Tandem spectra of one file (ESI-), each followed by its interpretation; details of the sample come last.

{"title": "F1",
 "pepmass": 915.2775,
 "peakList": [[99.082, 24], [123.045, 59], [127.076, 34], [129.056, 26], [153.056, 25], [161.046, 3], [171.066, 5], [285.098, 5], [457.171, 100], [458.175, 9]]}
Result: Ion C40H51O24-, likely [M-H]- of C40H52O24; structure open. Likely class: Organooxygen compounds. Energy setting: 27.5.
Fragment ions: 99.082 C6H11O-; 123.045 C7H7O2-; 127.076 C7H11O2-; 129.056 C6H9O3-; 153.056 C8H9O3-; 171.066 C8H11O4-; 285.098 C13H17O7-

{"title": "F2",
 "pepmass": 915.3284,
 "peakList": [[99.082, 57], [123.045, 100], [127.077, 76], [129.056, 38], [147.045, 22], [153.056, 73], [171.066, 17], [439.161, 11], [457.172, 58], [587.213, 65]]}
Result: Small ions: 153.056 C8H9O3-, 129.056 C6H9O3-, 127.077 C7H11O2-, 123.045 C7H7O2-, 99.082 C6H11O-. Energy setting: 27.5.

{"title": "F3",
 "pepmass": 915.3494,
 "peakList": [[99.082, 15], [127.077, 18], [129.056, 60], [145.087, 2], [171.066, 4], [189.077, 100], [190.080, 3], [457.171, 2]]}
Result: Small ions: 129.056 C6H9O3-, 127.077 C7H11O2-, 99.082 C6H11O-. Energy setting: 27.5.

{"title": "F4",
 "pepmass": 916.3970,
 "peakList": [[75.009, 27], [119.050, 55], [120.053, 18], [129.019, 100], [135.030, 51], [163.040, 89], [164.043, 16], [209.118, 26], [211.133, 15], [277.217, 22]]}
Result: Small ions: 75.009 C2H3O3-. Energy setting: 27.5.

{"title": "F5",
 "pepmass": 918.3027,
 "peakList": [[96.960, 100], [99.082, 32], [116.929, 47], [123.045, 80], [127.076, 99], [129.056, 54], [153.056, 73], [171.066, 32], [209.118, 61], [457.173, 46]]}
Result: Small ions: 153.056 C8H9O3-, 129.056 C6H9O3-, 123.045 C7H7O2-, 99.082 C6H11O-. Energy setting: 27.5.

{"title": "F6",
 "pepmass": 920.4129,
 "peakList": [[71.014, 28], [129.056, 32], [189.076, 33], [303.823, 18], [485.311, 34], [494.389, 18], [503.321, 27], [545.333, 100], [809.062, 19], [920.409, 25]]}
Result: Small ions: 129.056 C6H9O3-, 71.014 C3H3O2-. Energy setting: 27.5.

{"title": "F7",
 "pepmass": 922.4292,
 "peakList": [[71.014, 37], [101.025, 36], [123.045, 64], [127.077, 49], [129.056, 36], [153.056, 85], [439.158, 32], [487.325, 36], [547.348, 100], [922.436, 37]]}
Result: Small ions: 153.056 C8H9O3-, 129.056 C6H9O3-, 127.077 C7H11O2-, 123.045 C7H7O2-, 101.025 C4H5O3-, 71.014 C3H3O2-. Energy setting: 27.5.

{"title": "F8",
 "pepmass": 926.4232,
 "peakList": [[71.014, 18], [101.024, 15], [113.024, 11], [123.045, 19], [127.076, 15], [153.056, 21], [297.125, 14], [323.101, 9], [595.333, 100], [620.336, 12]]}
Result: Small ions: 153.056 C8H9O3-, 123.045 C7H7O2-, 101.024 C4H5O3-, 71.014 C3H3O2-. Energy setting: 27.5.

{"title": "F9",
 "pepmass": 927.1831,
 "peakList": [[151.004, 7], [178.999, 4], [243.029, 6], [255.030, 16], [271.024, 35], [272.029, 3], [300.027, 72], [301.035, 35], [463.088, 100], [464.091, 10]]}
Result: The ion is C42H39O24-. Energy setting: 27.5.

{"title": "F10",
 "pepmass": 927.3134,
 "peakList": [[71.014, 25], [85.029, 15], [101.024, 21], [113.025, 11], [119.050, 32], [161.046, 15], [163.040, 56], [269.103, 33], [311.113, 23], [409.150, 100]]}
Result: Small ions: 119.050 C8H7O-, 113.025 C5H5O3-, 101.024 C4H5O3-, 85.029 C4H5O2-, 71.014 C3H3O2-. Energy setting: 27.5.

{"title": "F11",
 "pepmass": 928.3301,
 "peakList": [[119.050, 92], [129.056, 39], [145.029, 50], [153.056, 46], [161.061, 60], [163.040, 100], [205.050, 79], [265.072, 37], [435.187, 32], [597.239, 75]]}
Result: Small ions: 129.056 C6H9O3-, 119.050 C8H7O-. Energy setting: 27.5.

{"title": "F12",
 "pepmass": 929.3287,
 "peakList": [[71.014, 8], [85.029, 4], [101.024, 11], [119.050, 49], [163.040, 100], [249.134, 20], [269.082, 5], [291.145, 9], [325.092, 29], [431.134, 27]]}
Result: Small ions: 119.050 C8H7O-, 101.024 C4H5O3-, 71.014 C3H3O2-. Energy setting: 27.5.

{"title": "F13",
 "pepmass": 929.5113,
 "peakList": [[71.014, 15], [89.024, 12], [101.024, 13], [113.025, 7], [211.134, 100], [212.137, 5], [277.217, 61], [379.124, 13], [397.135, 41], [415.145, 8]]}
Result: Small ions: 113.025 C5H5O3-, 101.024 C4H5O3-, 89.024 C3H5O3-, 71.014 C3H3O2-. Energy setting: 27.5.

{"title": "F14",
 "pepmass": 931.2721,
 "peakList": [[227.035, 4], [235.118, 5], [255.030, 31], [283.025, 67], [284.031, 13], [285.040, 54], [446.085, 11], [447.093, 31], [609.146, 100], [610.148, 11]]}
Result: Ion C40H51O25-, likely [M-H]- of C40H52O25; structure open. Energy setting: 27.5.

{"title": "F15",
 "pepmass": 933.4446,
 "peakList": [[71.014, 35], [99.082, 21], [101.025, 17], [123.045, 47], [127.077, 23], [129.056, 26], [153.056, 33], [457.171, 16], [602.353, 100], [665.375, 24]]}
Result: Small ions: 153.056 C8H9O3-, 127.077 C7H11O2-, 123.045 C7H7O2-, 101.025 C4H5O3-, 99.082 C6H11O-, 71.014 C3H3O2-. Energy setting: 27.5.

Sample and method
Species named by the depositors: Bletilla striata
MS platform: Q Exactive
Data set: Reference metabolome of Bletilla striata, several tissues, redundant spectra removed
